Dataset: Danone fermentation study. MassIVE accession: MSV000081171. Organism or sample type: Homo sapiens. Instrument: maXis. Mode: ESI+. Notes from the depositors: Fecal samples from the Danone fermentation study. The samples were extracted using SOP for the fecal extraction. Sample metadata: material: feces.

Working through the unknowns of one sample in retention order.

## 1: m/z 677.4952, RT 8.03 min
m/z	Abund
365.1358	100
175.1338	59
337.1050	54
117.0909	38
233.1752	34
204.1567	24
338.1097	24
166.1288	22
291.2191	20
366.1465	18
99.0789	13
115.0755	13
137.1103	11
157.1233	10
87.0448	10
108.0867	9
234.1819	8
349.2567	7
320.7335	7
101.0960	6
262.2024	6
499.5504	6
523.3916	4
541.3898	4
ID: Ion formula probably C40H69O8+. A better scan would help confirm this.

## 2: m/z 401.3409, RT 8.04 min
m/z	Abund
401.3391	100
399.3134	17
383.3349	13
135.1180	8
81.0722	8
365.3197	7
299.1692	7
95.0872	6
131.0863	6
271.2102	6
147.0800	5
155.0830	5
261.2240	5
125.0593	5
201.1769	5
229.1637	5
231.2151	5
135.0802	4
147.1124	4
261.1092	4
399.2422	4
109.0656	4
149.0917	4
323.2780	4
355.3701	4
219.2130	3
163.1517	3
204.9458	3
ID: Neutral losses: 2 H2O to 365.3197. Ion formula probably C27H45O2+.

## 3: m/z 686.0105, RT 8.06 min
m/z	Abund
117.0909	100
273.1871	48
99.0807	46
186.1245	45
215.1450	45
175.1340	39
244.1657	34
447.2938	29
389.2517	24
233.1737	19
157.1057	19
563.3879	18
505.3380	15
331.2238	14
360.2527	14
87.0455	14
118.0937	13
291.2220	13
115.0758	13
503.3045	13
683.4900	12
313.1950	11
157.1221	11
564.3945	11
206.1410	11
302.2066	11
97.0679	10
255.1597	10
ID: Small ions: 115.0758 C6H11O2+, 99.0807 C6H11O+.

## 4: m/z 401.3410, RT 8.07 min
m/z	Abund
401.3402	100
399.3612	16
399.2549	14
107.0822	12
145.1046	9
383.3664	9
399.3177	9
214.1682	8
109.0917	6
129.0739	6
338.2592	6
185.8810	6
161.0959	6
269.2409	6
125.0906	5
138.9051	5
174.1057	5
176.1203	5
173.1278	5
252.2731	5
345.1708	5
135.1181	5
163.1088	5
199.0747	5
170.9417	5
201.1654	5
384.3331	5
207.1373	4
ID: Ion formula probably C27H45O2+.

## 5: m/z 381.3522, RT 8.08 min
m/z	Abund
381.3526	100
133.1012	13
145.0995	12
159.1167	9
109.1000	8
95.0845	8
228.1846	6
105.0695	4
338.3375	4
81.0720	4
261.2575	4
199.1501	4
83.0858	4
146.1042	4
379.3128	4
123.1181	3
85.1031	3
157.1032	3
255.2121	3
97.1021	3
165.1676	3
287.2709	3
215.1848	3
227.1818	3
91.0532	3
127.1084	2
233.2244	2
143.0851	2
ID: Ion formula probably C28H45+.

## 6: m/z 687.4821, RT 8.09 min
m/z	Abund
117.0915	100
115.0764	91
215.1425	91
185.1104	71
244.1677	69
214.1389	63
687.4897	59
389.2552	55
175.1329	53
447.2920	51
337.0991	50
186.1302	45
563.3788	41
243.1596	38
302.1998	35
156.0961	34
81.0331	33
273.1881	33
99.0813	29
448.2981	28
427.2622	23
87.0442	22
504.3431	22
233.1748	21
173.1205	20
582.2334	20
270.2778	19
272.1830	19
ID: Small ions: 117.0915 C6H13O2+, 87.0442 C4H7O2+.

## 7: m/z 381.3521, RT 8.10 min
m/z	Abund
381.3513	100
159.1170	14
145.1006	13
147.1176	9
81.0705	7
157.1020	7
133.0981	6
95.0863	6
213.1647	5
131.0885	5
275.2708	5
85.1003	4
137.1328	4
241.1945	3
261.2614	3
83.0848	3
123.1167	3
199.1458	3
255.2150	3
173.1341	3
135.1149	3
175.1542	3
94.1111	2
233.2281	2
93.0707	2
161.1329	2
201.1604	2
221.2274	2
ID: Ion formula probably C28H45+.

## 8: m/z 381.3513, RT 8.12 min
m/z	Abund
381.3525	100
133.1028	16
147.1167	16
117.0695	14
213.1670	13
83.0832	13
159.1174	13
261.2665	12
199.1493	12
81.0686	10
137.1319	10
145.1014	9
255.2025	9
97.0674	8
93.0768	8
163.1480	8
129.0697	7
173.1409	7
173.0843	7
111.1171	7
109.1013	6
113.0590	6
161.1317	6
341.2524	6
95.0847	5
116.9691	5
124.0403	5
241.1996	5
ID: Ion formula probably C28H45+. A better scan would help confirm this.

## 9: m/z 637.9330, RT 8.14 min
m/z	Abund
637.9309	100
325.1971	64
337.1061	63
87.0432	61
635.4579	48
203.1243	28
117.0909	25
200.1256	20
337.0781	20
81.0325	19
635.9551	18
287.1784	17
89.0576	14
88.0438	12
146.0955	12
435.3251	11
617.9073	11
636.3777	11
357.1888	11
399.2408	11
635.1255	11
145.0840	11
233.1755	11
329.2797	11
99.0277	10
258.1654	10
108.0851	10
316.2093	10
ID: Small ions: 146.0955 C10H12N+, 117.0909 C6H13O2+, 87.0432 C4H7O2+.

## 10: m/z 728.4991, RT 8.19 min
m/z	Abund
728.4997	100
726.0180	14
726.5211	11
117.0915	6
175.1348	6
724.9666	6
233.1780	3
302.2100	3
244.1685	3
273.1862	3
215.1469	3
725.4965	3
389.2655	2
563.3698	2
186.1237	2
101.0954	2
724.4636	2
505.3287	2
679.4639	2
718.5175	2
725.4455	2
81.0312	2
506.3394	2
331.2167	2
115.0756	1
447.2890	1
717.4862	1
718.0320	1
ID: Small ions: 117.0915 C6H13O2+, 115.0756 C6H11O2+.

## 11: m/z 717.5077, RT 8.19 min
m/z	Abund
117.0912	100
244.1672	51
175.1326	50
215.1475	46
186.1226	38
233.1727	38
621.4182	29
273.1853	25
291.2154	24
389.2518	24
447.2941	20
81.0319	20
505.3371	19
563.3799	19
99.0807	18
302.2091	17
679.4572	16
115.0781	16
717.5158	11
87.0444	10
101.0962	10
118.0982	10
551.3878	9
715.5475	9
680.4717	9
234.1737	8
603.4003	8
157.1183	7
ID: Small ions: 118.0982 C4H12N3O+, 117.0912 C6H13O2+, 101.0962 C6H13O+, 99.0807 C6H11O+, 87.0444 C4H7O2+.

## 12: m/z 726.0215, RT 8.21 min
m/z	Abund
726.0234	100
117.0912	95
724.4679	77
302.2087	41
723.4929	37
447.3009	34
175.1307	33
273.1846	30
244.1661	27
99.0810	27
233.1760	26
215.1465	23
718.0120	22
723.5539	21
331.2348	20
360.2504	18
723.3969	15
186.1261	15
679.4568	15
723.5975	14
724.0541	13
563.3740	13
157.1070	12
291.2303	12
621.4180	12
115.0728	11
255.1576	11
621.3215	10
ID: Small ions: 117.0912 C6H13O2+, 99.0810 C6H11O+.

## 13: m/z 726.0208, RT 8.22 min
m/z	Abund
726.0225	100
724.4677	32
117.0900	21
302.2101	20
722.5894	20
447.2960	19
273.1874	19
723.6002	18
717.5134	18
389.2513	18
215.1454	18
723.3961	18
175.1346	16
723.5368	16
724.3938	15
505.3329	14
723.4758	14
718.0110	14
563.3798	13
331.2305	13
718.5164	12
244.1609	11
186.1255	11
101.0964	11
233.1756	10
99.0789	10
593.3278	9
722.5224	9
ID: Small ions: 101.0964 C6H13O+.

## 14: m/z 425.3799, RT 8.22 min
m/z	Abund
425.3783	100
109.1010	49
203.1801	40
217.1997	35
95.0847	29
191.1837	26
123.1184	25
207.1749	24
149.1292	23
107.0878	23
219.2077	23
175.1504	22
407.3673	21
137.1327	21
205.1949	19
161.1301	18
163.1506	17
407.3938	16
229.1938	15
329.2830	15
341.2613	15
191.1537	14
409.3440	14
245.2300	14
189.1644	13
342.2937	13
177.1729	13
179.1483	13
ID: Neutral losses: H2O to 407.3673. Ion formula probably C30H49O+.

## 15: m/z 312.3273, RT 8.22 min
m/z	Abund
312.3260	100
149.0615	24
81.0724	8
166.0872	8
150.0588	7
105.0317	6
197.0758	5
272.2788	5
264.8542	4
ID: Ion formula probably C20H42NO+. A better scan would help confirm this.

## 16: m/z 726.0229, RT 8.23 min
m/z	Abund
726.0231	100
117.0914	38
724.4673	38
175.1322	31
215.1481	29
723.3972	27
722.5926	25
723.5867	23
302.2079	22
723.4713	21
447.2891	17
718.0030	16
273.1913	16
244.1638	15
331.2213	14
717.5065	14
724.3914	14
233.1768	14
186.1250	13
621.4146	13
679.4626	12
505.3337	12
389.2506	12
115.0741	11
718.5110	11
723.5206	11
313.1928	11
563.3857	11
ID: Small ions: 117.0914 C6H13O2+.

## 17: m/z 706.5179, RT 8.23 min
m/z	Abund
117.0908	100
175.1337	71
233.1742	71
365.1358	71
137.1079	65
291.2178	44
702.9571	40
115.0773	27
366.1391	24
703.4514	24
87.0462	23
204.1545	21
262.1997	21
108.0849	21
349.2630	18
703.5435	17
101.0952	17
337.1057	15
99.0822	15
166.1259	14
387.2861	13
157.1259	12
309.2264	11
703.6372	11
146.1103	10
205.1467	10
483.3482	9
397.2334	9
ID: Small ions: 137.1079 C8H13N2+.

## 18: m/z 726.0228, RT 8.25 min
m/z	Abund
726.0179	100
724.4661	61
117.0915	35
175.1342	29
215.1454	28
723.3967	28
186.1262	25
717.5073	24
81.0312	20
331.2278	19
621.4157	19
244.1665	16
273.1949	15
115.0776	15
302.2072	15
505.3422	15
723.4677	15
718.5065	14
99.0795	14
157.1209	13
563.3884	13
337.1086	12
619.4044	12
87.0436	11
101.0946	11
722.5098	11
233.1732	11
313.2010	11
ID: Small ions: 117.0915 C6H13O2+, 87.0436 C4H7O2+.

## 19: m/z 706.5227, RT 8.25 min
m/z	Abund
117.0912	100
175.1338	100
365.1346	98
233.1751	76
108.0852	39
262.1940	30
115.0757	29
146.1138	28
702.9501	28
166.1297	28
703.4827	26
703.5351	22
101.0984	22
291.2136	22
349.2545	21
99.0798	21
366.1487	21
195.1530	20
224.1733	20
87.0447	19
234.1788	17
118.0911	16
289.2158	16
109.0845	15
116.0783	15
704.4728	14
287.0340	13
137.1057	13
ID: Small ions: 117.0912 C6H13O2+, 115.0757 C6H11O2+, 87.0447 C4H7O2+.
